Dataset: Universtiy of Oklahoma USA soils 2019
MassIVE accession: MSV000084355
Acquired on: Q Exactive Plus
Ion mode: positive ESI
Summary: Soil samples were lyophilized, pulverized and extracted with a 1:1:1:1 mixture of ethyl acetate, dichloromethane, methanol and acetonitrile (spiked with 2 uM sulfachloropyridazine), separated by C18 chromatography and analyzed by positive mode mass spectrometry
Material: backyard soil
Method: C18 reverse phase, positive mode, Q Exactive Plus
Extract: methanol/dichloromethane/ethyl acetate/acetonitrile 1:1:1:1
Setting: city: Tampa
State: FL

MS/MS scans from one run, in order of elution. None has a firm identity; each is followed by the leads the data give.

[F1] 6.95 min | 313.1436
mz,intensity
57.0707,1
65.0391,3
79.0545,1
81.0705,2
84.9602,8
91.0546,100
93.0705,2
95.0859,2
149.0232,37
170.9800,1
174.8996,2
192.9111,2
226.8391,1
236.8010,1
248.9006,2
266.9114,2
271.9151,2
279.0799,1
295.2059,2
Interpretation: [M+H]+ of C19H20O4; probably Benzyl butyl phthalate, CCCCOC(=O)c1ccccc1C(=O)OCc1ccccc1 or a near isomer. Class: Benzene and substituted derivatives.
Peak assignments: 91.0546 C7H7+; 149.0232 C8H5O3+
Candidates for C19H20O4 [M+H]+, with the chance of each: Benzyl butyl phthalate, CCCCOC(=O)c1ccccc1C(=O)OCc1ccccc1 0.84; not listed 0.16

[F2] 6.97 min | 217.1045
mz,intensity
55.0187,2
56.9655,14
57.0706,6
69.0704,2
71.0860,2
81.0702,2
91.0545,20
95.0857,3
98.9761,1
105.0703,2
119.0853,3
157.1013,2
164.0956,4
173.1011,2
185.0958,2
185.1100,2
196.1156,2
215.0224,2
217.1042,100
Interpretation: By mass alone: 157.1013 C12H13+, 119.0853 C9H11+, 105.0703 C8H9+, 91.0545 C7H7+, 81.0702 C6H9+, 71.0860 C5H11+, 57.0706 C4H9+. Often a marker: 91.0545 (benzyl or tropylium); isomers are possible.

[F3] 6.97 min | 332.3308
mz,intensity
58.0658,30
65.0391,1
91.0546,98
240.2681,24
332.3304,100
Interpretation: [M]+ of C23H42N; probably Benzyl-dimethyl-tetradecylammonium, CCCCCCCCCCCCCC[N+](C)(C)Cc1ccccc1 or a near isomer. Class: Benzene and substituted derivatives.
Peak assignments: 58.0658 C3H8N+; 91.0546 C7H7+; 240.2681 C16H34N+ (loss of C7H8); 332.3304 precursor
Candidates for C23H42N [M]+, with the chance of each: Benzyl-dimethyl-tetradecylammonium, CCCCCCCCCCCCCC[N+](C)(C)Cc1ccccc1 0.80; not listed 0.20

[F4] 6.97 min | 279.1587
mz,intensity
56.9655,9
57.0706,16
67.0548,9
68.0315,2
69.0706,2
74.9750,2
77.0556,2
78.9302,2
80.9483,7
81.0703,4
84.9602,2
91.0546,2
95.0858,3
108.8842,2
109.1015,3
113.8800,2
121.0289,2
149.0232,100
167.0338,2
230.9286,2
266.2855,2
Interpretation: [M+H]+ of C16H22O4; a weak lead is Dibutyl phthalate, CCCCOC(=O)c1ccccc1C(=O)OCCCC or something close to it. Class: Benzene and substituted derivatives.
Peak assignments: 57.0706 C4H9+; 67.0548 C5H7+; 149.0232 C8H5O3+
Candidates for C16H22O4 [M+H]+, with the chance of each: Dibutyl phthalate, CCCCOC(=O)c1ccccc1C(=O)OCCCC 0.65; Diisobutyl phthalate, CC(C)COC(=O)c1ccccc1C(=O)OCC(C)C 0.08; not listed 0.27

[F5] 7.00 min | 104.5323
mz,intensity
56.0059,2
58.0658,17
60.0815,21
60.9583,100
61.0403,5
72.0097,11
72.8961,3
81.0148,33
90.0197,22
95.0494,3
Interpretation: No confident match or formula.

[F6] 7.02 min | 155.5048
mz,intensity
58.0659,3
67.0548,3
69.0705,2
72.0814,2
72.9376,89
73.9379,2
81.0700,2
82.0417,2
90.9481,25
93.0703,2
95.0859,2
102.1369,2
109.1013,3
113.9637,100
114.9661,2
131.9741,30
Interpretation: Reads as inorganic or metal-containing ion.

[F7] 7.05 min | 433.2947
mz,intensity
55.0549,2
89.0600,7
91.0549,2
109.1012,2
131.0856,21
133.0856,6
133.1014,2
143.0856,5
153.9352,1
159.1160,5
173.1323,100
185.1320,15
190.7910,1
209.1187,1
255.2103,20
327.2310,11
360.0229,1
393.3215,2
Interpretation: Tentatively CC(C)c1ccc2c(c1)CCC1C(C)(C(=O)OCCOCCOCCO)CCCC21C (C26H40O5, [M+H]+). Class: Prenol lipids.
Peak assignments: 131.0856 C10H11+; 143.0856 C11H11+; 173.1323 C13H17+; 185.1320 C14H17+; 255.2103 C19H27+; 327.2310 C22H31O2+
Candidates for C26H40O5 [M+H]+, with the chance of each: CC(C)c1ccc2c(c1)CCC1C(C)(C(=O)OCCOCCOCCO)CCCC21C 0.69; not listed 0.31

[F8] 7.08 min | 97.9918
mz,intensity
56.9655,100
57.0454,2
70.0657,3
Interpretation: Reads as inorganic or metal-containing ion. This scan alone may not settle the call.

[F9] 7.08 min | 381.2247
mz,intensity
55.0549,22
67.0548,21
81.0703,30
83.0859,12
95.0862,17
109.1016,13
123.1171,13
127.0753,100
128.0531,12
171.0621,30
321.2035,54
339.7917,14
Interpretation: Mass differences fit C2H4O2 to 321.2035. By mass alone: 123.1171 C9H15+, 109.1016 C8H13+, 95.0862 C7H11+, 83.0859 C6H11+, 81.0703 C6H9+, 67.0548 C5H7+, 55.0549 C4H7+. Candidate ion formulas, none certain: C19H34NaO6+, score 0.08.

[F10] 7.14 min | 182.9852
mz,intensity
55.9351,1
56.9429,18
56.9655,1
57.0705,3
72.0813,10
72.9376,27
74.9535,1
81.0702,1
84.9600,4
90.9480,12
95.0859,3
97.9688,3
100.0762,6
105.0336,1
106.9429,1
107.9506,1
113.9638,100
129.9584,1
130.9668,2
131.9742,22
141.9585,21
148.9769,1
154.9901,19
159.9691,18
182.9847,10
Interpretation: Reads as inorganic or metal-containing ion.

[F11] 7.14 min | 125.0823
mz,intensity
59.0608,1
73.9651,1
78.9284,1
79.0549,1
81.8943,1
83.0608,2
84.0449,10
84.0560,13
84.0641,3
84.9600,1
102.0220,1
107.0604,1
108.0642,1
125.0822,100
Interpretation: By mass alone: 84.0449 C4H6NO+, 83.0608 C4H7N2+, 79.0549 C6H7+. Often a marker: 84.0449 (glutamate or glutamine fragment); isomers are possible.

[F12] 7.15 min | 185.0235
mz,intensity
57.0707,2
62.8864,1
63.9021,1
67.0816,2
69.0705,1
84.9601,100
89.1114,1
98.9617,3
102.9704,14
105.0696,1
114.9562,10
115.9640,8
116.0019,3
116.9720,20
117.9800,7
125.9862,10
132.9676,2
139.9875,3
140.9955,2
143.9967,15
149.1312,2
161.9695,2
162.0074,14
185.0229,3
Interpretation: Reads as inorganic or metal-containing ion.

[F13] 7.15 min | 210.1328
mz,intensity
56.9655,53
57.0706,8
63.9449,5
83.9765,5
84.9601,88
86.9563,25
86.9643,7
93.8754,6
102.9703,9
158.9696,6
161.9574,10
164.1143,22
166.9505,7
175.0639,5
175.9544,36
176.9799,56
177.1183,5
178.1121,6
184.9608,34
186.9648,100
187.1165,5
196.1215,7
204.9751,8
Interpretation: Reads as inorganic or metal-containing ion.

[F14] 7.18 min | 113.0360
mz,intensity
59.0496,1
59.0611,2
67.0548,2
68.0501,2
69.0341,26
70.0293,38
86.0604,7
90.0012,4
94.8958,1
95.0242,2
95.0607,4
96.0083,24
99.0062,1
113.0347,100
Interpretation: Tentatively Uracil, O=c1cc[nH]c(=O)[nH]1 (C4H4N2O2, [M+H]+).
Peak assignments: 70.0293 C3H4NO+ (loss of HNCO); 95.0242 C4H3N2O+ (loss of H2O); 96.0083 C4H2NO2+ (loss of NH3); 113.0347 precursor
Candidates for C4H4N2O2 [M+H]+, with the chance of each: Uracil, O=c1cc[nH]c(=O)[nH]1 0.52; not listed 0.48

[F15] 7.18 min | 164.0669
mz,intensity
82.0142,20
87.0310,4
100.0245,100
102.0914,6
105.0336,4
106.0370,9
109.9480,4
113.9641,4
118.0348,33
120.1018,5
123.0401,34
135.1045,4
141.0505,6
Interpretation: Probably not a sample metabolite as such: magnesium adduct ion, MgC6H10N3O+.

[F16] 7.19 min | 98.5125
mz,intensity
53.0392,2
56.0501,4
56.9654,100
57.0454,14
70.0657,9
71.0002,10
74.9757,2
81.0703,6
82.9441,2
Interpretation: Unknown.

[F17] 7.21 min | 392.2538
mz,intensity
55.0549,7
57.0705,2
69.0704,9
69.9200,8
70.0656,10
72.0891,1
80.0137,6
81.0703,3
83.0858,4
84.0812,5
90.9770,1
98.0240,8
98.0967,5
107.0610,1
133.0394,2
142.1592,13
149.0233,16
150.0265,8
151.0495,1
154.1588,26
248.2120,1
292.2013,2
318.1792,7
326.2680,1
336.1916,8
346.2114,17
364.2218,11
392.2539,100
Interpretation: Best ion formula, uncertain: C21H34N3O4+. This spectrum alone may not be enough to confirm it.
Peak assignments: 55.0549 C4H7+; 57.0705 C4H9+; 69.0704 C5H9+; 70.0656 C4H8N+; 80.0137 C4H2NO+; 81.0703 C6H9+; 83.0858 C6H11+; 84.0812 C5H10N+; 98.0240 C4H4NO2+; 98.0967 C6H12N+; 133.0394 C7H5N2O+; 142.1592 C9H20N+; 149.0233 C8H5O3+; 151.0495 C7H7N2O2+; 154.1588 C10H20N+; 248.2120 C15H26N3+; 292.2013 C16H26N3O2+; 336.1916 C17H26N3O4+ (loss of C4H8); 346.2114 C19H28N3O3+ (loss of C2H6O); 392.2539 precursor
Candidates for C21H33N3O4 [M+H]+, with the chance of each: CC(C)(C)C(=O)Nc1cc(NC(=O)C(C)(C)C)c(O)c(NC(=O)C(C)(C)C)c1 (in silico) 0.10; not listed 0.90

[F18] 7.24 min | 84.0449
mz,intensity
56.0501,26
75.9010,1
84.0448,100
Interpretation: Ion formula C4H6NO+; adduct and structure open. This scan alone may not settle the call.
Peak assignments: 56.0501 C3H6N+ (loss of CO); 84.0448 precursor

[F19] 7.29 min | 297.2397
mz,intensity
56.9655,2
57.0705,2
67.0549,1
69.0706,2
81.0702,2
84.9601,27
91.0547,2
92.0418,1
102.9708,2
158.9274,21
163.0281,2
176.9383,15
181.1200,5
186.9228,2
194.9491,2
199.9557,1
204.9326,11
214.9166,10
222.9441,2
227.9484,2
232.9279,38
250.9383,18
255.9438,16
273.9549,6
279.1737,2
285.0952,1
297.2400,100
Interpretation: Reads as inorganic or metal-containing ion.
